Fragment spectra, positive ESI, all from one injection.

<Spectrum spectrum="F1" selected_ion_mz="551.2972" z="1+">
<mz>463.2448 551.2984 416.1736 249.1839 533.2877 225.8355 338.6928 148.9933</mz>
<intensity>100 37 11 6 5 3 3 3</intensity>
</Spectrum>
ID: No annotation. It comes off at 320 s.

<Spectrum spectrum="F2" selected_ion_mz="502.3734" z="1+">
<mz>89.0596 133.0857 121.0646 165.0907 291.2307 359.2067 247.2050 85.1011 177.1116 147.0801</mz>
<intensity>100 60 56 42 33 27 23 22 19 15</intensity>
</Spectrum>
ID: [M+NH4]+ of C27H48O7; a weak lead is CCCCCCCCCc1ccc(OCCOCCOCCOCCOCCOCCO)cc1 or something close to it. It comes off at 323 s.
Structure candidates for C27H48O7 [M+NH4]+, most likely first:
- CCCCCCC(C)(C)c1ccc(OCCOCCOCCOCCOCCOCCO)cc1, p=21%
- CCCCCCCCCc1ccc(OCCOCCOCCOCCOCCOCCO)cc1, p=14%
- something else, p=65%
Peak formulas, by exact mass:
- 359.2067 C18H31O7+
- 247.2050 C17H27O+
- 165.0907 C10H13O2+
- 147.0801 C10H11O+
- 121.0646 C8H9O+
- 85.1011 C6H13+

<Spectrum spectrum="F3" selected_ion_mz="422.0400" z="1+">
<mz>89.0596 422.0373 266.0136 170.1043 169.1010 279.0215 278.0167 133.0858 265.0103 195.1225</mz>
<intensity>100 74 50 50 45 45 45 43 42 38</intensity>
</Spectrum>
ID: Low-mass fragments fit 169.1010 C13H13+, 133.0858 C6H13O3+, 89.0596 C4H9O2+. Commonly read as 133.0858 (polyethylene glycol unit), 89.0596 (polyethylene glycol unit), though other structures fit. It comes off at 348 s.

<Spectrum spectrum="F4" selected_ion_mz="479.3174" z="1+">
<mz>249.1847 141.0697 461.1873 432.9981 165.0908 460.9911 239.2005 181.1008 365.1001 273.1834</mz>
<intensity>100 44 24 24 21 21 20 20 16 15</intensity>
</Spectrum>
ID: Ion formula probably C31H43O4+. It comes off at 321 s.
Peak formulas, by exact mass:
- 273.1834 C18H25O2+
- 249.1847 C16H25O2+
- 239.2005 C15H27O2+
- 181.1008 C14H13+
- 165.0908 C10H13O2+
- 141.0697 C11H9+

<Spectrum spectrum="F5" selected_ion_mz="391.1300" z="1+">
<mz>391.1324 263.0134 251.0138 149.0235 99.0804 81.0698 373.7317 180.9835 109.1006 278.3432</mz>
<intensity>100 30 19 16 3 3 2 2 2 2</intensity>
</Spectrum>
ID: Low-mass fragments fit 109.1006 C8H13+, 99.0804 C6H11O+, 81.0698 C6H9+. It comes off at 329 s.

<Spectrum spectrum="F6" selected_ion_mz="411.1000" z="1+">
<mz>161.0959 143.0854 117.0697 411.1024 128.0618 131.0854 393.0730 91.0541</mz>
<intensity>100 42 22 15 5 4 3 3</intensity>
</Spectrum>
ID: Low-mass fragments fit 143.0854 C11H11+, 117.0697 C9H9+. Tentative formulas, best first: C22H20O6P+ (score 0.45, explains 90%); C21H19N2O5S+ (score 0.28, explains 94%); C24H16ClN4O+ (score 0.09, explains 94%). It comes off at 323 s.

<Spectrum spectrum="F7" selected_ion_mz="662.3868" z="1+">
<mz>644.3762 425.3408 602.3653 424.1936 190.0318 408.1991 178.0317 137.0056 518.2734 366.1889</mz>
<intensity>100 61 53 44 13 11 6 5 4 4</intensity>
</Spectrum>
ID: Ion formula probably C40H56NO5S+. It comes off at 349 s.
Peak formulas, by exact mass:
- 644.3762 C40H54NO4S+ loss of H2O
- 602.3653 C38H52NO3S+ loss of C2H4O2
- 518.2734 C32H40NO3S+
- 425.3408 C29H45O2+
- 424.1936 C25H30NO3S+
- 408.1991 C25H30NO2S+
- 366.1889 C23H28NOS+
- 190.0318 C10H8NOS+
- 178.0317 C9H8NOS+
- 137.0056 C7H5OS+

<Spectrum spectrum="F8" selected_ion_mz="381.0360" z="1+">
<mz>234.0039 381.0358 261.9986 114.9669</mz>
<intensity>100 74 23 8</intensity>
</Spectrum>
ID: Ion formula probably C19H13N2O3S2+. It comes off at 323 s.
Peak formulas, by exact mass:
- 381.0358 C19H13N2O3S2+ precursor
- 261.9986 C12H8NO2S2+
- 234.0039 C11H8NOS2+
- 114.9669 C4H3S2+

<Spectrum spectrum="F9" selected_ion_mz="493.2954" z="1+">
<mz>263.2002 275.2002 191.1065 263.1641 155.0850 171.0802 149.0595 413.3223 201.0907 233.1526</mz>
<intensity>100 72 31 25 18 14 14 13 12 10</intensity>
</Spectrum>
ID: Ion formula probably C31H41O5+. A better scan would help confirm this. It comes off at 329 s.
Peak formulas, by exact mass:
- 275.2002 C18H27O2+
- 263.2002 C17H27O2+
- 263.1641 C16H23O3+
- 233.1526 C15H21O2+
- 201.0907 C13H13O2+
- 191.1065 C12H15O2+
- 171.0802 C12H11O+
- 155.0850 C12H11+
- 149.0595 C9H9O2+

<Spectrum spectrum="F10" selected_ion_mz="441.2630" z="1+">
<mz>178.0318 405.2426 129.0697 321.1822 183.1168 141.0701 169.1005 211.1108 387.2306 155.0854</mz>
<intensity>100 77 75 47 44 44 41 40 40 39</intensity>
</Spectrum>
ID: Ion formula C27H37O5+; adduct and structure open. It comes off at 320 s.
Peak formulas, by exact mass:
- 405.2426 C27H33O3+ loss of 2 H2O
- 387.2306 C27H31O2+ loss of 3 H2O
- 211.1108 C15H15O+
- 183.1168 C14H15+
- 169.1005 C13H13+
- 155.0854 C12H11+
- 141.0701 C11H9+
- 129.0697 C10H9+

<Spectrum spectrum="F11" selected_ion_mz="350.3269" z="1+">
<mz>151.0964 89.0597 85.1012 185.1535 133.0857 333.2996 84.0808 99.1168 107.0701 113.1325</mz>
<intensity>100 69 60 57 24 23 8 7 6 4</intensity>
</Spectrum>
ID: [M+NH4]+ of C19H40O4; a weak lead is 2-[2-(2-tridecoxyethoxy)ethoxy]ethanol, CCCCCCCCCCCCCOCCOCCOCCO or something close to it. It comes off at 326 s.
Structure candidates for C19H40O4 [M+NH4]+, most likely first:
- 2-[2-(2-tridecoxyethoxy)ethoxy]ethanol, CCCCCCCCCCCCCOCCOCCOCCO, p=57%
- something else, p=43%
Peak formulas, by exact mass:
- 333.2996 C19H41O4+ loss of NH3
- 185.1535 C11H21O2+
- 151.0964 C6H15O4+
- 107.0701 C4H11O3+
- 99.1168 C7H15+
- 85.1012 C6H13+

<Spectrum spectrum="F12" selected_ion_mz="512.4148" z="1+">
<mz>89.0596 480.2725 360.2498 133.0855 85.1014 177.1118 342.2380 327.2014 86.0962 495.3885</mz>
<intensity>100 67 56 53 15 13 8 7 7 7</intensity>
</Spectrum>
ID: Ion formula probably C26H58NO8+. It comes off at 328 s.
Structure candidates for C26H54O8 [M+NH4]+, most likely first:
- Dodecylheptaglycol, CCCCCCCCCCCCOCCOCCOCCOCCOCCOCCOCCO, p=35%
- something else, p=65%
Peak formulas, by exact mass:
- 495.3885 C26H55O8+ loss of NH3
- 327.2014 C14H31O8+
- 177.1118 C8H17O4+
- 133.0855 C6H13O3+
- 89.0596 C4H9O2+
- 85.1014 C6H13+

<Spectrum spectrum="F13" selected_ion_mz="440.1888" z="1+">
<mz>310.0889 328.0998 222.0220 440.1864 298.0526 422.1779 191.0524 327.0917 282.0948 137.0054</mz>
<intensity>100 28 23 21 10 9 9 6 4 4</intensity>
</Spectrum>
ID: Ion formula probably C25H30NO4S+. It comes off at 326 s.
Peak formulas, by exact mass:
- 440.1864 C25H30NO4S+ precursor
- 422.1779 C25H28NO3S+ loss of H2O
- 328.0998 C18H18NO3S+
- 310.0889 C18H16NO2S+
- 298.0526 C16H12NO3S+
- 282.0948 C17H16NOS+
- 222.0220 C10H8NO3S+
- 191.0524 C11H11OS+
- 137.0054 C7H5OS+

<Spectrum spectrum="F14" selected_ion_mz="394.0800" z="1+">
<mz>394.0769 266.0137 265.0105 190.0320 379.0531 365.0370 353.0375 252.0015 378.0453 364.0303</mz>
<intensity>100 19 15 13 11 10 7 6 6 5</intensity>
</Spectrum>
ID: No confident match or formula. It comes off at 339 s.

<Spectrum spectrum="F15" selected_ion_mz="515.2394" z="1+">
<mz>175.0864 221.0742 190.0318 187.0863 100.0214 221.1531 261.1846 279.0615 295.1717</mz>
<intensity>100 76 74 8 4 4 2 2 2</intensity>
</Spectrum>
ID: Tentative formulas, best first: C28H39N2O3S2+ (score 0.09, explains 100%). It comes off at 338 s.

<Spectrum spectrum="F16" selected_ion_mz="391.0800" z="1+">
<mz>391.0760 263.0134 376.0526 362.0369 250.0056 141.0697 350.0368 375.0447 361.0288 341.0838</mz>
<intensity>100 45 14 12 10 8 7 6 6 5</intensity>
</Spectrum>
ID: Low-mass fragments fit 141.0697 C11H9+. It comes off at 339 s.

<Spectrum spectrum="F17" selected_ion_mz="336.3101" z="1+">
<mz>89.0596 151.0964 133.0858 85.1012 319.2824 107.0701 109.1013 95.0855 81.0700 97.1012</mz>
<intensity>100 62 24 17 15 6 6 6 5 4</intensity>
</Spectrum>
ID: [M+NH4]+ of C18H38O4; probably Triethylene Glycol Monododecyl Ether, CCCCCCCCCCCCOCCOCCOCCO or a near isomer. It comes off at 330 s.
Structure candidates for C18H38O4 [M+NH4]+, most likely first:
- Triethylene Glycol Monododecyl Ether, CCCCCCCCCCCCOCCOCCOCCO, p=72%
- 2-[2-[2-(10-methylundecoxy)ethoxy]ethoxy]ethanol, CC(C)CCCCCCCCCOCCOCCOCCO, p=6%
- 2-[2-[2-(3-methylundecoxy)ethoxy]ethoxy]ethanol, CCCCCCCCC(C)CCOCCOCCOCCO, p=5%
- 2-[2-[2-(9-methylundecoxy)ethoxy]ethoxy]ethanol, CCC(C)CCCCCCCCOCCOCCOCCO, p=4%
- 2-[2-[2-(5-methylundecoxy)ethoxy]ethoxy]ethanol, CCCCCCC(C)CCCCOCCOCCOCCO, p=3%
- something else, p=10%
Peak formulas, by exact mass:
- 319.2824 C18H39O4+ loss of NH3
- 151.0964 C6H15O4+
- 109.1013 C8H13+
- 107.0701 C4H11O3+
- 97.1012 C7H13+
- 95.0855 C7H11+
- 85.1012 C6H13+
- 81.0700 C6H9+

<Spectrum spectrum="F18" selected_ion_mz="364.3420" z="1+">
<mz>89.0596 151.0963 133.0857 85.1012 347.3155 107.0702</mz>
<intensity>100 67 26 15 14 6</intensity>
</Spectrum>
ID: [M+NH4]+ of C20H42O4; a weak lead is 2-[2-(2-tetradecoxyethoxy)ethoxy]ethanol, CCCCCCCCCCCCCCOCCOCCOCCO or something close to it. It comes off at 343 s.
Structure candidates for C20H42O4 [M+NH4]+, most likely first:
- 2-[2-(2-tetradecoxyethoxy)ethoxy]ethanol, CCCCCCCCCCCCCCOCCOCCOCCO, p=61%
- something else, p=39%
Peak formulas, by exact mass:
- 347.3155 C20H43O4+ loss of NH3
- 151.0963 C6H15O4+
- 107.0702 C4H11O3+
- 85.1012 C6H13+

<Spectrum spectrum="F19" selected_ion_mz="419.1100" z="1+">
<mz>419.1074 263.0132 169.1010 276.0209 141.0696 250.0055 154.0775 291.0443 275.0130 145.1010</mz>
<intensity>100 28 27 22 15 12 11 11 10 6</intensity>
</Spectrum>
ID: Low-mass fragments fit 169.1010 C13H13+, 145.1010 C11H13+, 141.0696 C11H9+. Tentative formulas, best first: C19H19N2O9+ (score 0.11, explains 97%). It comes off at 349 s.

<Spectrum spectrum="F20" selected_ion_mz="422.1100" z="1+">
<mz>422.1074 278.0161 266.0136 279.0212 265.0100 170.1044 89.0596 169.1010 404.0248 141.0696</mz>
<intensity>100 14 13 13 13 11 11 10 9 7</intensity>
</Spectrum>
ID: Low-mass fragments fit 169.1010 C13H13+, 141.0696 C11H9+, 89.0596 C4H9O2+. Commonly read as 89.0596 (polyethylene glycol unit), though other structures fit. It comes off at 349 s.

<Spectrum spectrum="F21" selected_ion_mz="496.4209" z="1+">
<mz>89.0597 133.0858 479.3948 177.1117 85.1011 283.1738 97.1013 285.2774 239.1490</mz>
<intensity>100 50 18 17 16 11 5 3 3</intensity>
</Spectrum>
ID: [M+NH4]+ of C26H54O7; a weak lead is 3,6,9,12,15,18-Hexaoxadotriacontan-1-ol, CCCCCCCCCCCCCCOCCOCCOCCOCCOCCOCCO or something close to it. It comes off at 342 s.
Structure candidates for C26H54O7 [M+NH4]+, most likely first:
- 3,6,9,12,15,18-Hexaoxadotriacontan-1-ol, CCCCCCCCCCCCCCOCCOCCOCCOCCOCCOCCO, p=59%
- something else, p=41%
Peak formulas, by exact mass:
- 479.3948 C26H55O7+ loss of NH3
- 283.1738 C12H27O7+
- 97.1013 C7H13+
- 85.1011 C6H13+

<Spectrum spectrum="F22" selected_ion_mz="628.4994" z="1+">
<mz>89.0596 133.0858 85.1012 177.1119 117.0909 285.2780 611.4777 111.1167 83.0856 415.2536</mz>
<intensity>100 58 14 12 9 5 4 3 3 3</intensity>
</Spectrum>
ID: [M+NH4]+ of C32H66O10; a weak lead is CCCCCCCCCCCCCCOCCOCCOCCOCCOCCOCCOCCOCCOCCO or something close to it. Likely class: Organooxygen compounds. It comes off at 340 s.
Structure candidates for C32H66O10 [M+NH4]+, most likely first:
- CCCCCCCCCCCCCCOCCOCCOCCOCCOCCOCCOCCOCCOCCO, p=69%
- something else, p=31%
Peak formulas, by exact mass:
- 285.2780 C18H37O2+
- 177.1119 C8H17O4+
- 133.0858 C6H13O3+
- 117.0909 C6H13O2+
- 89.0596 C4H9O2+
- 85.1012 C6H13+

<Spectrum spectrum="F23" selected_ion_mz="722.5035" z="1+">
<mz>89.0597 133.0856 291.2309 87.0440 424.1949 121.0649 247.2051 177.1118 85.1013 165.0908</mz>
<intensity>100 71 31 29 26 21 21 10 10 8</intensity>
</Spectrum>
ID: [M+NH4]+ of C37H68O12; a weak lead is CCCCCCCCCc1ccc(OCCOCCOCCOCCOCCOCCOCCOCCOCCOCCOCCO)cc1 or something close to it. It comes off at 321 s.
Structure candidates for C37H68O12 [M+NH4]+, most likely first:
- CCCCCCCCCc1ccc(OCCOCCOCCOCCOCCOCCOCCOCCOCCOCCOCCO)cc1, p=26%
- CCCCCCC(C)(C)c1ccc(OCCOCCOCCOCCOCCOCCOCCOCCOCCOCCOCCO)cc1, p=11%
- CCC(C)CCC(CC)c1ccc(OCCOCCOCCOCCOCCOCCOCCOCCOCCOCCOCCO)cc1, p=6%
- something else, p=57%
Peak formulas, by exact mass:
- 291.2309 C19H31O2+
- 247.2051 C17H27O+
- 177.1118 C8H17O4+
- 165.0908 C10H13O2+
- 133.0856 C6H13O3+
- 121.0649 C8H9O+
- 89.0597 C4H9O2+
- 87.0440 C4H7O2+
- 85.1013 C6H13+

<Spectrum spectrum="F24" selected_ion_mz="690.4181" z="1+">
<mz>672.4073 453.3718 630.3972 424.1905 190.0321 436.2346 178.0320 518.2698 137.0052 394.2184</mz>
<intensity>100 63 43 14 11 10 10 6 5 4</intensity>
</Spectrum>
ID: Precursor loses H2O to 672.4073, C2H4O2 to 630.3972. It comes off at 358 s.

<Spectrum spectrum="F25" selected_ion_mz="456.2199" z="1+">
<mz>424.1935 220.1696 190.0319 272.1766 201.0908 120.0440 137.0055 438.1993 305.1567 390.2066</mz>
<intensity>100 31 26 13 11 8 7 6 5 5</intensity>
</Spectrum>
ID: Ion formula probably C26H34NO4S+. A better scan would help confirm this. It comes off at 336 s.
Structure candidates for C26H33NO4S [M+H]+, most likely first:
- COc1ccc2scc(C(=O)NC3C(CC=CCCCC(=O)O)CC4CC3C4(C)C)c2c1 (in silico), p=9%
- CC(CCCc1ccccc1)C(O)C=CC1CCC(=O)N1CCCc1ccc(C(=O)O)s1, p=3%
- something else, p=88%
Peak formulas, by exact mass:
- 424.1935 C25H30NO3S+ loss of CH4O
- 390.2066 C25H28NO3+ loss of CH6OS
- 305.1567 C18H25O2S+
- 272.1766 C18H24O2+•
- 220.1696 C14H22NO+
- 201.0908 C13H13O2+
- 190.0319 C10H8NOS+
- 137.0055 C7H5OS+
- 120.0440 C7H6NO+

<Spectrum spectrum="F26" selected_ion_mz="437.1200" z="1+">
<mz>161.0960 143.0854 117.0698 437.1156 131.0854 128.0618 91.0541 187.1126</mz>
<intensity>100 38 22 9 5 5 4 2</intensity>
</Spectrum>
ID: Low-mass fragments fit 143.0854 C11H11+, 131.0854 C10H11+, 117.0698 C9H9+. Tentative formulas, best first: C20H25N2O5S2+ (score 0.28, explains 84%). It comes off at 337 s.

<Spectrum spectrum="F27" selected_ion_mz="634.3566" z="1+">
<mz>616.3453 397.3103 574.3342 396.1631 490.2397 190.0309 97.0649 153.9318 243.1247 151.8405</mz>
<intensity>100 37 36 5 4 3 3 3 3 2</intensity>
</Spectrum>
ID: Precursor loses H2O to 616.3453, C2H4O2 to 574.3342. It comes off at 346 s.

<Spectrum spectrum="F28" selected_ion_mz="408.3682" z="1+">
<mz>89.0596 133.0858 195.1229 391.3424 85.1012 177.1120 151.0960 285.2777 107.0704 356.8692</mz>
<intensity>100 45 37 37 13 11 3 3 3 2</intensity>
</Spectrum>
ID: [M+NH4]+ of C22H46O5; a weak lead is 2-[2-[2-(2-tetradecoxyethoxy)ethoxy]ethoxy]ethanol, CCCCCCCCCCCCCCOCCOCCOCCOCCO or something close to it. It comes off at 343 s.
Structure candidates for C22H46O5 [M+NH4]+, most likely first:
- 2-[2-[2-(2-tetradecoxyethoxy)ethoxy]ethoxy]ethanol, CCCCCCCCCCCCCCOCCOCCOCCOCCO, p=68%
- something else, p=32%
Peak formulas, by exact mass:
- 391.3424 C22H47O5+ loss of NH3
- 195.1229 C8H19O5+
- 85.1012 C6H13+

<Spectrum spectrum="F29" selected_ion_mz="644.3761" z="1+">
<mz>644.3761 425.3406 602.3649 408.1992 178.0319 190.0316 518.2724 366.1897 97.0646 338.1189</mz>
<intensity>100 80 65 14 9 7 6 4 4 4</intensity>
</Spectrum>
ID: Ion formula probably C40H54NO4S+. This ion alone may not settle the call. It comes off at 350 s.
Peak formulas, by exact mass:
- 644.3761 C40H54NO4S+ precursor
- 602.3649 C38H52NO3S+ loss of C2H2O
- 518.2724 C32H40NO3S+
- 425.3406 C29H45O2+
- 408.1992 C25H30NO2S+
- 366.1897 C23H28NOS+
- 190.0316 C10H8NOS+
- 178.0319 C9H8NOS+
- 97.0646 C6H9O+

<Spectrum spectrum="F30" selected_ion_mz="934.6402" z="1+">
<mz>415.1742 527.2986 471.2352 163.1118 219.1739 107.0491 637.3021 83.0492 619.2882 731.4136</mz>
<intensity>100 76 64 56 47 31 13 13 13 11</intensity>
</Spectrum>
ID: [M+NH4]+ of C56H84O10; best candidate, uncertain: CC(C)(C)c1cc(CCC(=O)OCC(CO)(COC(=O)CCc2cc(C(C)(C)C)c(O)c(C(C)(C)C)c2)COC(=O)CCc2cc(C(C)(C)C)c(O)c(C(C)(C)C)c2)cc(C(C)(C)C)c1O. It comes off at 358 s.
Structure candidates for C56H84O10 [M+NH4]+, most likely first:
- CC(C)(C)c1cc(CCC(=O)OCC(CO)(COC(=O)CCc2cc(C(C)(C)C)c(O)c(C(C)(C)C)c2)COC(=O)CCc2cc(C(C)(C)C)c(O)c(C(C)(C)C)c2)cc(C(C)(C)C)c1O, p=62%
- something else, p=38%
Peak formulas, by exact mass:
- 637.3021 C36H45O10+
- 527.2986 C31H43O7+
- 471.2352 C27H35O7+
- 415.1742 C23H27O7+
- 219.1739 C15H23O+
- 163.1118 C11H15O+
- 107.0491 C7H7O+
- 83.0492 C5H7O+

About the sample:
Organism: Pseudomonas
Mass spectrometer: Q Exactive
Fraction: 17
Study: Fractions Pseudomonas
Tags: Bioactivity guided fractionation
